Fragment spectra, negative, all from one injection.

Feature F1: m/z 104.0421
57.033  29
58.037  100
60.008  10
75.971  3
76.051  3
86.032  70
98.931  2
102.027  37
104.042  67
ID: Losses from the precursor: H2O to 86.032, CH2O2 to 58.037. The spectrum may be mixed. tR 643 s. CE 35.

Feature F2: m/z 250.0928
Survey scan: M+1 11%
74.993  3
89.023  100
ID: Ion C9H16NO7-, likely [M-H]- of C9H17NO7; structure open. Confidence 0.82. tR 667 s. CE 35.
Structure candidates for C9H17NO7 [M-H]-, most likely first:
  CC(OC(C(N)C=O)C(O)C(O)CO)C(=O)O (0.30)
  Muramic acid, CC(OC1C(N)C(O)OC(CO)C1O)C(=O)O (0.27)
  none of these (0.43)
Assigned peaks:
  89.023 = C3H5O3- (loss of C6H11NO4)

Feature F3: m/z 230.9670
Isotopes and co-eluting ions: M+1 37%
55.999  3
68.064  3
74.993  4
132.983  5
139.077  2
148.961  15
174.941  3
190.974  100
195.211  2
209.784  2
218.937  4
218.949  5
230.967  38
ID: Reads as inorganic or metal-containing ion. Confidence 0.80. tR 659 s. CE 35.

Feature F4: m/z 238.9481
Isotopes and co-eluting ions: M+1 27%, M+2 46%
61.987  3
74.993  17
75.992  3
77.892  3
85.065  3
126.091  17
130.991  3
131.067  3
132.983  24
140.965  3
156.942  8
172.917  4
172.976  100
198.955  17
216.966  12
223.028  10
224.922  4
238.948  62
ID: Reads as inorganic or metal-containing ion. Confidence 0.80. tR 667 s. CE 35.

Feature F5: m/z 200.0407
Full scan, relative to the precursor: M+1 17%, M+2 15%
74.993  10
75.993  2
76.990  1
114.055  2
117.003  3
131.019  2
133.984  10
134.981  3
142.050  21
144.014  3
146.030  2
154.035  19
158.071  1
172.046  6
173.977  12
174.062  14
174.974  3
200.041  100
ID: Losses from the precursor: CH2O2 to 154.035. tR 641 s. CE 35.

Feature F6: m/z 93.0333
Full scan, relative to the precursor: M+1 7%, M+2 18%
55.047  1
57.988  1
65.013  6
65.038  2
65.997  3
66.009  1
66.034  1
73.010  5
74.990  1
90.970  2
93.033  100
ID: Losses from the precursor: CO to 65.038. tR 663 s. CE 35.

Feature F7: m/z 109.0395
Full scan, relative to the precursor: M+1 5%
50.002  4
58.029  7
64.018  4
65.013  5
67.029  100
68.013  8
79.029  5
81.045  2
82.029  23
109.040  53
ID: Losses from the precursor: HCN to 82.029, C2H2O to 67.029. Low-mass fragments fit 82.029 C4H4NO-, 68.013 C3H2NO-, 67.029 C3H3N2-. tR 676 s. CE 35.

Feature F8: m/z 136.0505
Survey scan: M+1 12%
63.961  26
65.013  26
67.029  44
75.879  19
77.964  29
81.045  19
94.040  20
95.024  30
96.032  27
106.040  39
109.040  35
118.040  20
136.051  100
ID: Ion C6H6N3O-, likely [M-H]- of C6H7N3O; structure open. This scan alone may not settle the call. Confidence 0.70. tR 673 s. CE 35.
Assigned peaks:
  136.051 = C6H6N3O- (precursor)
  118.040 = C6H4N3- (loss of H2O)
  109.040 = C5H5N2O- (loss of HCN)
  106.040 = C5H4N3- (loss of CH2O)
  96.032 = C4H4N2O-•
  95.024 = C4H3N2O- (loss of C2H3N)
  94.040 = C4H4N3- (loss of C2H2O)
  81.045 = C4H5N2- (loss of C2HNO)
  67.029 = C3H3N2- (loss of C3H3NO)
  65.013 = C3HN2- (loss of C3H5NO)

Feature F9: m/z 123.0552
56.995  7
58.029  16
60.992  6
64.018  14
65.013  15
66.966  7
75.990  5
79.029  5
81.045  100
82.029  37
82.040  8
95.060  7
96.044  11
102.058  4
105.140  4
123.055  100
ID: Losses from the precursor: HCN to 96.044, C2H2O to 81.045. Low-mass fragments fit 95.060 C5H7N2-, 82.040 C3H4N3-, 82.029 C4H4NO-, 81.045 C4H5N2-, 79.029 C4H3N2-. tR 647 s. CE 35.

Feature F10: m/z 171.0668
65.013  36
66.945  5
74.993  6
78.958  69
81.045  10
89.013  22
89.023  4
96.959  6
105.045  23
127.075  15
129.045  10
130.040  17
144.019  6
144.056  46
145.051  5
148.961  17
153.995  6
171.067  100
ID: Best ion formula, uncertain: C9H7N4-. This spectrum alone may not be enough to confirm it. Confidence 0.66. tR 653 s. CE 35.
Assigned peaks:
  171.067 = C9H7N4- (precursor)
  145.051 = C7H5N4- (loss of C2H2)
  144.056 = C8H6N3- (loss of HCN)
  130.040 = C7H4N3- (loss of C2H3N)
  129.045 = C8H5N2- (loss of CH2N2)
  105.045 = C6H5N2- (loss of C3H2N2)
  65.013 = C3HN2- (loss of C6H6N2)

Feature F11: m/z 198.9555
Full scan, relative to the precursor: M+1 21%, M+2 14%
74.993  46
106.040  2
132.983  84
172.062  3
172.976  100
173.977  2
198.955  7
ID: Reads as inorganic or metal-containing ion. Confidence 0.80. tR 659 s. CE 35.

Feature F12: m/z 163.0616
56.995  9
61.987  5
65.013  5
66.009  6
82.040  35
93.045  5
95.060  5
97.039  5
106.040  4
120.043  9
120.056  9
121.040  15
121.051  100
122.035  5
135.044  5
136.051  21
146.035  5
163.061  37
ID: Best ion formula, uncertain: C7H7N4O-. This spectrum alone may not be enough to confirm it. Confidence 0.84. tR 678 s. CE 35.
Structure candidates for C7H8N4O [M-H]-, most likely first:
  2,5-dimethyl-1H-[1,2,4]triazolo[1,5-a]pyrimidin-7-one, Cc1cc(=O)n2[nH]c(C)nc2n1 (0.07)
  N-(4-cyano-1-methylpyrazol-5-yl)acetamide, CC(=O)Nc1c(C#N)cnn1C (0.03)
  none of these (0.90)
Assigned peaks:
  163.061 = C7H7N4O- (precursor)
  146.035 = C7H4N3O- (loss of NH3)
  136.051 = C6H6N3O- (loss of HCN)
  122.035 = C5H4N3O- (loss of C2H3N)
  121.051 = C5H5N4- (loss of C2H2O)
  121.040 = C6H5N2O- (loss of CH2N2)
  120.056 = C6H6N3- (loss of HNCO)
  97.039 = C4H5N2O- (loss of C3H2N2)
  95.060 = C5H7N2- (loss of C2N2O)
  93.045 = C5H5N2- (loss of C2H2N2O)
  82.040 = C3H4N3- (loss of C4H3NO)
  65.013 = C3HN2- (loss of C4H6N2O)

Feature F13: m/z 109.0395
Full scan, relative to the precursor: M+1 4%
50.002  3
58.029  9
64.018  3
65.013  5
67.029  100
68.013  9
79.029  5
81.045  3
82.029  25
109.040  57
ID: Losses from the precursor: HCN to 82.029, C2H2O to 67.029. Low-mass fragments fit 82.029 C4H4NO-, 68.013 C3H2NO-, 67.029 C3H3N2-. tR 652 s. CE 35.

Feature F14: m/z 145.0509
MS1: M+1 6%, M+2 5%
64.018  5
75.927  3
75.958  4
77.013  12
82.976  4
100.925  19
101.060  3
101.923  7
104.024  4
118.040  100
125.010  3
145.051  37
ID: Ion C7H5N4-, likely [M-H]- of C7H6N4; structure open. Confidence 0.78. tR 654 s. CE 35.
Assigned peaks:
  145.051 = C7H5N4- (precursor)
  118.040 = C6H4N3- (loss of HCN)
  77.013 = C4HN2- (loss of C3H4N2)
  64.018 = C4H2N- (loss of C3H3N3)

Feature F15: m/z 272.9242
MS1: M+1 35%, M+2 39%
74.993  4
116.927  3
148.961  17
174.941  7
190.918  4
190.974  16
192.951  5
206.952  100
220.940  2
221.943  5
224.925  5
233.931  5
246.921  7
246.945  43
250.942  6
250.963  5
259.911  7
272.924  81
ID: Reads as inorganic or metal-containing ion. Confidence 0.80. tR 663 s. CE 35.

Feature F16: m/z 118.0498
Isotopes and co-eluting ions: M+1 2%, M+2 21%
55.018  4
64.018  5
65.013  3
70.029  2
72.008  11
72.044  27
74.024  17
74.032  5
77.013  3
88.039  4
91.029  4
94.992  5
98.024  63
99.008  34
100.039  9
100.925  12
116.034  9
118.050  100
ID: Composition C4H8NO3-; not identified further. tR 677 s. CE 35.

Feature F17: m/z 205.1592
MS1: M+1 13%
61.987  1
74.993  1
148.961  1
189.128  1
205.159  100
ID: Best ion formula, uncertain: C14H21O-. tR 669 s. CE 35.

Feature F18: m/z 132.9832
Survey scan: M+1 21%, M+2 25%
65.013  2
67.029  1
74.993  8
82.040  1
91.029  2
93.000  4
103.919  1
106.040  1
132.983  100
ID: Not annotated. tR 658 s. CE 35.

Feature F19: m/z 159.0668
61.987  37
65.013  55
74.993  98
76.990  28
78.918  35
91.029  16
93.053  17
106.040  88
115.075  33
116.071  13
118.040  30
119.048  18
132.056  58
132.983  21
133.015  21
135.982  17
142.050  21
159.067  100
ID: Best ion formula, uncertain: C8H7N4-. This spectrum alone may not be enough to confirm it. tR 661 s. CE 35.

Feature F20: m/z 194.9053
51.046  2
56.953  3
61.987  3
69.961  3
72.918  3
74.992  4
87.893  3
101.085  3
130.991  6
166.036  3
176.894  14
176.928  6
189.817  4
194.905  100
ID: Reads as inorganic or metal-containing ion. Confidence 0.65. tR 659 s. CE 35.

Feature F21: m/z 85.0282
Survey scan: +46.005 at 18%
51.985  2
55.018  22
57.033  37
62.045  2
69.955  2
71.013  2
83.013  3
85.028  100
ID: Losses from the precursor: CO to 57.033, CH2O to 55.018. Low-mass fragments fit 83.013 C4H3O2-, 71.013 C3H3O2-, 57.033 C3H5O-, 55.018 C3H3O-. tR 644 s. CE 35.

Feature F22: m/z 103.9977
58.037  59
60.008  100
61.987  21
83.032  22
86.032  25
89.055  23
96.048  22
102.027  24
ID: Losses from the precursor: C2H2O to 61.987, CO2 to 60.008. tR 662 s. CE 35.

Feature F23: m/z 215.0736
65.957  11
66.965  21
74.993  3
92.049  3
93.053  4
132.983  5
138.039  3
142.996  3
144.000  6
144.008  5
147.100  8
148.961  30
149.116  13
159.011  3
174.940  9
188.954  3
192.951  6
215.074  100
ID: Losses from the precursor: C4H8 to 159.011. tR 667 s. CE 35.

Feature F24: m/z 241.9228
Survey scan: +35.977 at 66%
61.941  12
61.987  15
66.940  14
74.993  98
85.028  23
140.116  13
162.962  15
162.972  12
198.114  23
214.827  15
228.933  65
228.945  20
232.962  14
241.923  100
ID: Reads as inorganic or metal-containing ion. Confidence 0.65. tR 657 s. CE 35.

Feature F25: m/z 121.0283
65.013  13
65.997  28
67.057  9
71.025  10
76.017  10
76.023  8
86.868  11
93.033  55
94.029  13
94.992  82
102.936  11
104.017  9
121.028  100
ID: Losses from the precursor: CO to 93.033. The spectrum may be mixed. tR 673 s. CE 35.

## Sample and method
Instrument: Q Exactive
Preparation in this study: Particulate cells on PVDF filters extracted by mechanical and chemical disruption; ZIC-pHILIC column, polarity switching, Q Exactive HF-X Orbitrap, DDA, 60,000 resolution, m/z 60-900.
Sample metadata: material: standard mix of compounds in water; run type: standard; method: HILIC negative mode DDA; chromatography: HILIC; SeQuant ZIC- pHILIC (150 x 2.1mm,5um); sample source: Standards
Title: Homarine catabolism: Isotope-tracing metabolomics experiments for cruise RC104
